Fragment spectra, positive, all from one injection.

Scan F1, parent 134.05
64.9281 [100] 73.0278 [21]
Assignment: Likely inorganic or metal-containing ion. This scan alone may not settle the call. Confidence 0.78. It comes off at 956 s.

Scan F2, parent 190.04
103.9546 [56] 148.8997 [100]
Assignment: Likely inorganic or metal-containing ion. This scan alone may not settle the call. Confidence 0.78. It comes off at 948 s.

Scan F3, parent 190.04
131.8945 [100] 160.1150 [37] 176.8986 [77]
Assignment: Likely inorganic or metal-containing ion. This scan alone may not settle the call. Confidence 0.78. It comes off at 951 s.

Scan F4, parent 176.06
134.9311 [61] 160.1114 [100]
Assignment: Likely inorganic or metal-containing ion. This scan alone may not settle the call. Confidence 0.78. It comes off at 951 s.

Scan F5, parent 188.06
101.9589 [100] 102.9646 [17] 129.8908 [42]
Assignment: Likely inorganic or metal-containing ion. This scan alone may not settle the call. Confidence 0.78. It comes off at 954 s.

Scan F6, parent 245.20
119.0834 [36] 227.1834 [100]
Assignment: Likely inorganic or metal-containing ion. This scan alone may not settle the call. Confidence 0.78. It comes off at 953 s.

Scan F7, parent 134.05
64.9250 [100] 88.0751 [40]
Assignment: Likely inorganic or metal-containing ion. This scan alone may not settle the call. Confidence 0.78. It comes off at 954 s.

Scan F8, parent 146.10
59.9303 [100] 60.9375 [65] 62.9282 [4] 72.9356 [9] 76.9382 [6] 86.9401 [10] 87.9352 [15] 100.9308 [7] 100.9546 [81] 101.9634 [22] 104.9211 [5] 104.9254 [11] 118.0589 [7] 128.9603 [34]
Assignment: Likely inorganic or metal-containing ion. Confidence 0.80. It comes off at 949 s.

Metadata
Source: Mus musculus
Mass spectrometer: ABI Sciex 5600 TripleTOF
Preparation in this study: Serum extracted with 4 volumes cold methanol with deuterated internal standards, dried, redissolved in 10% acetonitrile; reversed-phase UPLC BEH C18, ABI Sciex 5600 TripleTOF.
Treatment: none (chow diet)
Material: serum
Genotype: wild type
Sample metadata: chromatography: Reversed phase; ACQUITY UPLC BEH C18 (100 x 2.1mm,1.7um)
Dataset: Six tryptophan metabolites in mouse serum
